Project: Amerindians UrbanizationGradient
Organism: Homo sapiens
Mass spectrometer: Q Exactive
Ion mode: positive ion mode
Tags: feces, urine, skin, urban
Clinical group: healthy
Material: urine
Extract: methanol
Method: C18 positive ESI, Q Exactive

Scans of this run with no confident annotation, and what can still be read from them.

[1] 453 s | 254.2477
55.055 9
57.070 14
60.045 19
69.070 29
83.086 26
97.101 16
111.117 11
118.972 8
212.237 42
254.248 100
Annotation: Ion C16H32NO+, likely [M+H]+ of C16H31NO; structure open.
Annotated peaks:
55.055 C4H7+
57.070 C4H9+
60.045 C2H6NO+
69.070 C5H9+
83.086 C6H11+
97.101 C7H13+
111.117 C8H15+
212.237 C14H30N+ (loss of C2H2O)
254.248 C16H32NO+ precursor

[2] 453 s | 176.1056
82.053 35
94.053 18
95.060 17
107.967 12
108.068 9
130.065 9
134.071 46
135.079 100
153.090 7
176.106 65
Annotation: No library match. No confident formula. By mass alone: 134.071 C7H8N3+, 130.065 C9H8N+.

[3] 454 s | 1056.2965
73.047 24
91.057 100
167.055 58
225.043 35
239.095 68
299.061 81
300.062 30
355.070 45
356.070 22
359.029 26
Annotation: Likely siloxane background ion.

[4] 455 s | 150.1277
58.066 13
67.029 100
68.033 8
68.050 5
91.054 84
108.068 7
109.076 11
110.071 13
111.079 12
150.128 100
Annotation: The ion is C10H16N+.

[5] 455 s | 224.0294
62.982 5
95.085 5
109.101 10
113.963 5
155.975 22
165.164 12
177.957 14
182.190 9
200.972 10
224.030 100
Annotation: Likely inorganic or metal-containing ion. A better scan would help confirm this.

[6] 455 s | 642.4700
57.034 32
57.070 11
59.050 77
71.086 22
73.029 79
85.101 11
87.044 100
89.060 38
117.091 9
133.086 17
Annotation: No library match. Tentative formulas, best first: C32H69NO9P+ (80% of fragment height). By mass alone: 133.086 C6H13O3+, 117.091 C6H13O2+, 89.060 C4H9O2+, 87.044 C4H7O2+, 85.101 C6H13+, 73.029 C3H5O2+, 71.086 C5H11+, 59.050 C3H7O+, 57.070 C4H9+, 57.034 C3H5O+. Commonly read as 133.086 (polyethylene glycol unit), 89.060 (polyethylene glycol unit), though other structures fit.

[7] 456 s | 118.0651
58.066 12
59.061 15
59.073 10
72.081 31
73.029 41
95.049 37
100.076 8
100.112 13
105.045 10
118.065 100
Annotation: The ion is C8H8N+.

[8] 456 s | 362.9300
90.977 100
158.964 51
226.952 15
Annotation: Likely salt cluster ion: C2H9O10SNa6+.

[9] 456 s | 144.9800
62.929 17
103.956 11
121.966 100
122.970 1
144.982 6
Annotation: Likely inorganic or metal-containing ion. A better scan would help confirm this.

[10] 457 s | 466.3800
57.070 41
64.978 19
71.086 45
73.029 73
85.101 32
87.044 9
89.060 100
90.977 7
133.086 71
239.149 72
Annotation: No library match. No confident formula. By mass alone: 89.060 C4H9O2+, 87.044 C4H7O2+, 85.101 C6H13+, 73.029 C3H5O2+, 71.086 C5H11+, 57.070 C4H9+. Commonly read as 89.060 (polyethylene glycol unit), though other structures fit.

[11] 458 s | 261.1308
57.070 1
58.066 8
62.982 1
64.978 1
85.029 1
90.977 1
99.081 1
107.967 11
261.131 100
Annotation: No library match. No confident formula. By mass alone: 99.081 C6H11O+, 58.066 C3H8N+, 57.070 C4H9+.

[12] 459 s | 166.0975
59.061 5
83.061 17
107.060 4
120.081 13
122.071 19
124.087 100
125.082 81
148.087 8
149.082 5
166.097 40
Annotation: Ion C8H12N3O+, likely [M+H]+ of C8H11N3O; structure open.
Annotated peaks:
59.061 C2H7N2+
83.061 C4H7N2+ (loss of C4H5NO)
107.060 C6H7N2+ (loss of C2H5NO)
122.071 C6H8N3+ (loss of C2H4O)
124.087 C6H10N3+ (loss of C2H2O)
148.087 C8H10N3+ (loss of H2O)
166.097 C8H12N3O+ precursor
Candidates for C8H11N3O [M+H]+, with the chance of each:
N-(2,5-dimethylpyrimidin-4-yl)acetamide, CC(=O)Nc1nc(C)ncc1C (in silico): 9%
CC(=O)Nc1cnc(C)nc1C (in silico): 4%
CC(=O)Nc1nc(C)cnc1C (in silico): 4%
other: 83%

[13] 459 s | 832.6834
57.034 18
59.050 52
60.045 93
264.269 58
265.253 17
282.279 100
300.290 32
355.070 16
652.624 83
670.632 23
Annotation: Probably HexCer 41:0;O4, C47H93NO10, as [M+H]+. A better scan would help confirm this.
Annotated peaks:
57.034 C3H5O+
59.050 C3H7O+
60.045 C2H6NO+
264.269 C18H34N+
265.253 C18H33O+
282.279 C18H36NO+
300.290 C18H38NO2+
652.624 C41H82NO4+
670.632 C41H84NO5+

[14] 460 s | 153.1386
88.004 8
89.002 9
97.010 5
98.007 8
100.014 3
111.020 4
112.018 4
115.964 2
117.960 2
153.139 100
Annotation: The ion is C9H17N2+. A better scan would help confirm this.

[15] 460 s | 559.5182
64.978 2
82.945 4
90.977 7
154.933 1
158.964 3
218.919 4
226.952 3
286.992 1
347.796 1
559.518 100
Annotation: Likely inorganic or metal-containing ion.
